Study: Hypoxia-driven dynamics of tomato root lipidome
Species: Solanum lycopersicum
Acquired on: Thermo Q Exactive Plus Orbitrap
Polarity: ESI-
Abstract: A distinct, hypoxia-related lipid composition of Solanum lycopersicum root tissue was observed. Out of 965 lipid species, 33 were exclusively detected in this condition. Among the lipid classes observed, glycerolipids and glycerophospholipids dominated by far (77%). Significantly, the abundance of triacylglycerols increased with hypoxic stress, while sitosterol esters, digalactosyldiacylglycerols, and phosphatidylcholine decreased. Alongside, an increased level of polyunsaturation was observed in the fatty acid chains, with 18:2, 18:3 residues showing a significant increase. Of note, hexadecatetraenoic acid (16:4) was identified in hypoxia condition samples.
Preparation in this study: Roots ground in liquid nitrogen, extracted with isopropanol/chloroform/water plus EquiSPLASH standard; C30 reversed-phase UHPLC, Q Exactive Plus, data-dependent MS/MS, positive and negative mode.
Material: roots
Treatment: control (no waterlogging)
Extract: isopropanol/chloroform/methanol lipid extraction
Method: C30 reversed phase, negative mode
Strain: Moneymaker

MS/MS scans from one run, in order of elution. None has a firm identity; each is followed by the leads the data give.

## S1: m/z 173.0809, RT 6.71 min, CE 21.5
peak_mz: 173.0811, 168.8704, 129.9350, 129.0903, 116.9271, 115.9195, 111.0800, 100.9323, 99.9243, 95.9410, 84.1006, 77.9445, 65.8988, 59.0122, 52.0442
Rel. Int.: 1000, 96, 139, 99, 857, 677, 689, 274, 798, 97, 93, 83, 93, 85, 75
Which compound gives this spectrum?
Reads as inorganic or metal-containing ion. Confidence 0.80.

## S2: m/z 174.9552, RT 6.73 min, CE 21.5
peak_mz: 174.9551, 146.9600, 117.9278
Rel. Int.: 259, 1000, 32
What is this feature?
Reads as inorganic or metal-containing ion. This scan alone may not settle the call. Confidence 0.78.

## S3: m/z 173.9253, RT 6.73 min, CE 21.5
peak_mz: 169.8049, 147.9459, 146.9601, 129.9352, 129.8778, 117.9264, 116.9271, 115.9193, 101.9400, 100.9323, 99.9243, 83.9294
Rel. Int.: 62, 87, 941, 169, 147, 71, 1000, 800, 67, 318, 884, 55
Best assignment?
Reads as inorganic or metal-containing ion. Confidence 0.80.

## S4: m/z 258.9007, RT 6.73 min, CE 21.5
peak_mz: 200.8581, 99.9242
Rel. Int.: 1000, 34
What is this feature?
Reads as inorganic or metal-containing ion. This scan alone may not settle the call. Confidence 0.78.

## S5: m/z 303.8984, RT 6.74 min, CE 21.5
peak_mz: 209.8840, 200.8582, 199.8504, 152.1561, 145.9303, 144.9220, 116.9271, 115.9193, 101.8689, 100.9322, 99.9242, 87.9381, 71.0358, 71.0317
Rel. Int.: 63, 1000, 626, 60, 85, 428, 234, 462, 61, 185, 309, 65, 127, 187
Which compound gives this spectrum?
Reads as inorganic or metal-containing ion. Confidence 0.80.

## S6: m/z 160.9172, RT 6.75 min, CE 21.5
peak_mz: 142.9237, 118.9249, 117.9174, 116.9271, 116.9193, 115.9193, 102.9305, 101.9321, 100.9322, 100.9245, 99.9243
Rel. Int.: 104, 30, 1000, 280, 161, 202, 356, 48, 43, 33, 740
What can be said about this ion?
Reads as inorganic or metal-containing ion. Confidence 0.80. The spectrum may be mixed.

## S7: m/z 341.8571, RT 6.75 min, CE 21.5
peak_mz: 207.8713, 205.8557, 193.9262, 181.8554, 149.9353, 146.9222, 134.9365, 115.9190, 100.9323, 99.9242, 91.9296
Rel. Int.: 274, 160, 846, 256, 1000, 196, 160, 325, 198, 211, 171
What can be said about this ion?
Reads as inorganic or metal-containing ion. Confidence 0.80.

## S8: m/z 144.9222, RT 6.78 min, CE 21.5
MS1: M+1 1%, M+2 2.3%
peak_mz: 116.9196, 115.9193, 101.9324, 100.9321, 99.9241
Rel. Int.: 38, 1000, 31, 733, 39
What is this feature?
Reads as inorganic or metal-containing ion. Confidence 0.80.
